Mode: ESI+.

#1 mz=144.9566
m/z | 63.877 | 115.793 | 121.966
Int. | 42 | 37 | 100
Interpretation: Likely inorganic or metal-containing ion. A better scan would help confirm this. The spectrum may be mixed. RT = 406 s CE 50.

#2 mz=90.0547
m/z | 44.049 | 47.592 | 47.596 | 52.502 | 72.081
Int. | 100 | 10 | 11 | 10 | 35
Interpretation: Tentatively Alanine, CC(N)C(=O)O (C3H7NO2, [M+H]+). Class: Carboxylic acids and derivatives. RT = 407 s CE 50.
Fragment ions: 44.049: C2H6N+
Possible structures for C3H7NO2 [M+H]+ (probability): Alanine, CC(N)C(=O)O, p=51%; Sarcosine, CNCC(=O)O, p=13%; not listed, p=36%

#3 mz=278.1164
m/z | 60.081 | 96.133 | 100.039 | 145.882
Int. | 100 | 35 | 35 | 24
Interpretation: Tentative composition C10H20N3O4S+. A better scan would help confirm this. RT = 407 s CE 50.
Fragment ions: 60.081: C3H10N+; 100.039: C4H6NO2+

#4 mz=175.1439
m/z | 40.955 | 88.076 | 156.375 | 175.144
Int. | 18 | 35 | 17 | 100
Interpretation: The ion is C8H19N2O2+. A better scan would help confirm this. RT = 407 s CE 50.

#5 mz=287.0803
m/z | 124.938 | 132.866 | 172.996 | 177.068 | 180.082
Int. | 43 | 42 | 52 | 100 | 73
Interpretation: The ion is C9H21O6P2+. A better scan would help confirm this. RT = 407 s CE 50.

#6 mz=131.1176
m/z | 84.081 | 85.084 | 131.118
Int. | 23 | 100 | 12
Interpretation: Tentative composition C6H15N2O+. Much of the strong signal is not assigned to this ion. The spectrum may be mixed. RT = 407 s CE 50.

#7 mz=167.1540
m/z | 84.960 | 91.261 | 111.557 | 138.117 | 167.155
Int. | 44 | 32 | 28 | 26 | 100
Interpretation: Tentative composition C10H19N2+. This ion alone may not settle the call. Much of the strong signal is not assigned to this ion. The spectrum may be mixed. RT = 407 s CE 50.

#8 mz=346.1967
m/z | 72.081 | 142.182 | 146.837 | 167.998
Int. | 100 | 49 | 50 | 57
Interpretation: Tentative composition C15H28N3O6+. A better scan would help confirm this. Much of the strong signal is not assigned to this ion. RT = 407 s CE 50.

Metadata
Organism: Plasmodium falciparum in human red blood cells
Mass spectrometer: Thermo Orbitrap Exploris 240
Run details: time: 12 h; material: red blood cells; strain: PfD7-GFP; health: infected; treatment: vehicle (DMSO); chromatography: HILIC; Atlantis Premier BEH Z-HILIC (100 x 2.1mm, 1.7um)
Title: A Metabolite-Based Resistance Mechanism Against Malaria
